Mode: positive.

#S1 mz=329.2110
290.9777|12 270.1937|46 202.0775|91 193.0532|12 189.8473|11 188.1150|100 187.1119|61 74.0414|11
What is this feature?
Composition C21H29O3+; not identified further. This scan alone may not settle the call. Much of the strong signal is not assigned to this ion. RT = 4.2 min Energy setting: 23.

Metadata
Species: Homo sapiens
Mass spectrometer: Thermo Orbitrap Exploris 240
Preparation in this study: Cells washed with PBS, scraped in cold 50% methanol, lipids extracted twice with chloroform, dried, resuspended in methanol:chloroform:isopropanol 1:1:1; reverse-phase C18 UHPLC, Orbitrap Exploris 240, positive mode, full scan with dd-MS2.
Strain: HFF-hTERT fibroblasts
Material: cultured fibroblast cells
Treatment: HCMV infection (TB40/E-GFP)
Time: 48 hours post infection
Run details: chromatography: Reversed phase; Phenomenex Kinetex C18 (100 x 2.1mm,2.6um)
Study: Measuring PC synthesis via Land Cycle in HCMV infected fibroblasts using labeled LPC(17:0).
